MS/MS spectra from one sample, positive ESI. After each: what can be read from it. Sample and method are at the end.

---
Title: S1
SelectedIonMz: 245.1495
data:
- [245.149, 100, "C11H21N2O4+ (precursor)"]
- [114.055, 16, "C5H8NO2+"]
- [85.029, 14, "C4H5O2+"]
- [140.070, 14, "C7H10NO2+"]
- [70.067, 11]
- [100.076, 9, "C5H10NO+"]
- [116.071, 5, "C5H10NO2+"]
- [158.081, 5, "C7H12NO3+"]
- [144.104, 3]
- [103.041, 2, "C7H5N+•"]
- [72.083, 2]
- [115.059, 1]
- [215.141, 1, "C10H19N2O3+"]
- [189.077, 1]
- [118.087, 1, "C5H12NO2+"]
- [112.076, 1, "C6H10NO+"]
- [84.082, 1]
- [71.070, 1]
- [141.075, 1]
- [101.079, 1]
- [129.078, 1]
- [124.074, 1]
- [58.068, 1]
- [60.083, 1]
- [148.103, 1]
- [227.145, 1]
- [186.079, 1]
Result: C11H21N2O4+; most likely C11H21N2O4 as [M]+. No structure assigned. Likely class: Carboxylic acids and derivatives. Confidence 0.89. Elutes at 18 s.
Candidates for C11H21N2O4 [M]+, with the chance of each: C[N+](C)(C)C(CO)C(=O)N1CCCC1C(=O)O (in silico) 18%; other 82%

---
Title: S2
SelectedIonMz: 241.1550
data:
- [241.155, 100, "C12H21N2O3+ (precursor)"]
- [196.097, 13, "C10H14NO3+"]
- [128.107, 5, "C7H14NO+"]
- [170.093, 4]
- [84.080, 4, "C5H10N+"]
- [168.105, 3]
- [144.104, 3]
- [109.075, 3]
- [153.064, 2]
- [114.055, 2, "C5H8NO2+"]
- [126.101, 2]
- [70.063, 2]
Result: Best ion formula, uncertain: C12H21N2O3+. This spectrum alone may not be enough to confirm it. Confidence 0.84. Elutes at 22 s.

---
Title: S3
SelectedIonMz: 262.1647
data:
- [85.029, 100, "C4H5O2+"]
- [262.165, 32, "C12H24NO5+ (precursor)"]
- [144.100, 27]
- [145.050, 12, "C6H9O4+"]
- [86.033, 6]
- [185.078, 6]
- [86.097, 5, "C5H12N+"]
- [204.120, 4]
- [145.103, 4]
- [84.081, 4]
- [59.052, 3]
- [200.127, 3]
- [132.101, 3]
- [162.113, 2]
- [110.075, 2]
- [129.074, 2]
- [103.039, 2]
- [146.055, 2]
Result: Ion formula C12H24NO5+; adduct and structure open. Likely class: Fatty Acyls. This scan alone may not settle the call. Confidence 0.95. Elutes at 24 s.

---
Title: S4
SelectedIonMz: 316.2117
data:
- [216.123, 100, "C10H18NO4+"]
- [159.065, 47, "C7H11O4+"]
- [115.039, 24, "C5H7O3+"]
- [316.211, 24, "C16H30NO5+ (precursor)"]
- [176.092, 23, "C7H14NO4+"]
- [99.046, 12]
- [123.118, 11, "C9H15+"]
- [126.057, 9]
- [217.124, 7]
- [85.066, 6]
- [160.066, 6]
- [102.091, 6, "C5H12NO+"]
- [144.064, 5]
- [260.156, 4]
Result: Tentatively COC(=O)CCC(=O)OCCN1C(C)(C)CC(O)CC1(C)C (C16H29NO5, [M+H]+). Confidence 0.65. Elutes at 94 s.
Candidates for C16H29NO5 [M+H]+, with the chance of each: COC(=O)CCC(=O)OCCN1C(C)(C)CC(O)CC1(C)C 65%; C=C(CC(=O)OC)OOCCN1C(C)(C)CC(O)CC1(C)C 6%; COC(=O)CCC(=O)OCCN1C(C)(C)CCC(O)C1(C)C 3%; other 26%

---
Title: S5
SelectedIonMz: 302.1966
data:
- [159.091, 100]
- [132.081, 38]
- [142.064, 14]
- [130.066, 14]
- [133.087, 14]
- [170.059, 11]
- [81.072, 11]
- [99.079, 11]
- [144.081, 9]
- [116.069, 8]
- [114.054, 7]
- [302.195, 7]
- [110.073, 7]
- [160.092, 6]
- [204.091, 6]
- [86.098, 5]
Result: Best ion formula, uncertain: C15H28NO5+. This spectrum alone may not be enough to confirm it. Much of the strong signal is not assigned to this ion. Elutes at 193 s.

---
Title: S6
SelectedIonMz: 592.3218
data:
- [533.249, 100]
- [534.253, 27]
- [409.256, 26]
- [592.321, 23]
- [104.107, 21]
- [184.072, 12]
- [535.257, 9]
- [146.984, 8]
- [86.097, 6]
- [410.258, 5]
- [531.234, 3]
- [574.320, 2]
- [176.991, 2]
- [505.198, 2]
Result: Ion formula C26H52NNaO10P+; adduct and structure open. This ion alone may not settle the call. Elutes at 272 s.

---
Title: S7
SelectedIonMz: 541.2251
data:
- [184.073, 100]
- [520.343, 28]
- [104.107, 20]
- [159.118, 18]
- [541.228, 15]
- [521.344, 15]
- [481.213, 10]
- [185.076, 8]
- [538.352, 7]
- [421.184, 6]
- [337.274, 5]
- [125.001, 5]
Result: Small ions: 159.118 C12H15+, 104.107 C5H14NO+. Elutes at 352 s.

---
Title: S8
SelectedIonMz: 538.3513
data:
- [184.074, 100, "C5H15NO4P+"]
- [520.338, 20]
- [104.107, 14, "C5H14NO+"]
- [521.342, 9]
- [481.204, 6]
- [159.120, 6]
- [185.075, 5]
- [124.999, 5, "C2H6O4P+"]
- [538.355, 5, "C26H53NO8P+ (precursor)"]
- [518.329, 4]
- [421.180, 4]
- [502.329, 4]
- [522.345, 4]
- [86.097, 3]
- [337.272, 3]
Result: Likely the lipid LPC 18:1;O (C26H52NO8P, [M+H]+). This scan alone may not settle the call. Confidence 0.83. Elutes at 352 s.

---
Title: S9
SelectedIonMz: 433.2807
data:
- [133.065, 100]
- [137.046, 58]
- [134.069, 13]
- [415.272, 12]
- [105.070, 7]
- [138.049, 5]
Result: Formula candidates: C23H37N4O4+ 0.80. The first would be C23H36N4O4 as [M+H]+. If C23H37N4O4+: peaks explained: 415.272 C23H35N4O3+, 137.046 C5H5N4O+, 133.065 C9H9O+, 105.070 C8H9+. Precursor loses H2O to 415.272. Elutes at 361 s.

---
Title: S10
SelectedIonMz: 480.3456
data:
- [184.073, 100]
- [480.345, 84, "C24H51NO6P+ (precursor)"]
- [104.107, 62, "C5H14NO+"]
- [125.000, 45, "C2H6O4P+"]
- [181.026, 25, "C5H10O5P+"]
- [240.099, 24]
- [86.097, 13, "C5H12N+"]
- [166.063, 7, "C5H13NO3P+"]
- [185.076, 6]
- [339.289, 4, "C21H39O3+"]
- [241.104, 3]
- [105.110, 3]
- [143.010, 2]
- [462.335, 1]
- [126.001, 1]
- [182.028, 1]
- [151.013, 1]
Result: C24H51NO6P+; most likely C24H50NO6P as [M+H]+. No structure assigned. Likely class: Glycerophospholipids. Confidence 0.99. Elutes at 432 s.

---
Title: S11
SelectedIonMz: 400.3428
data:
- [400.343, 100, "C23H46NO4+ (precursor)"]
- [85.029, 85, "C4H5O2+"]
- [341.266, 27]
- [283.262, 25]
- [144.103, 15, "C7H14NO2+"]
- [343.220, 8]
- [239.236, 5]
Result: Ion formula C23H46NO4+; adduct and structure open. Likely class: Fatty Acyls. This scan alone may not settle the call. Confidence 0.98. Elutes at 443 s.

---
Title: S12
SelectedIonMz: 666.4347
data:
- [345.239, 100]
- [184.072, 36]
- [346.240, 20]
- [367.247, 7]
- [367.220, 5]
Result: Ion formula C33H65NO10P+; adduct and structure open. This scan alone may not settle the call. Elutes at 459 s.

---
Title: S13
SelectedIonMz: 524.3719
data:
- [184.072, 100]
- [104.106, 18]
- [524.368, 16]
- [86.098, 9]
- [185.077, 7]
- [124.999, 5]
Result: Ion formula C26H55NO7P+; adduct and structure open. This scan alone may not settle the call. Elutes at 461 s.

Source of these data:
Source given for the study: food metagenome
Instrument: maXis
Method: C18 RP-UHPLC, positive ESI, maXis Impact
Strain: organic, Sun Fed Ranch
Material: ground meat
Extract: ethanol-water (19:1)
Study: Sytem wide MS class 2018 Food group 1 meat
Keywords: meat, food, GFOP
Repository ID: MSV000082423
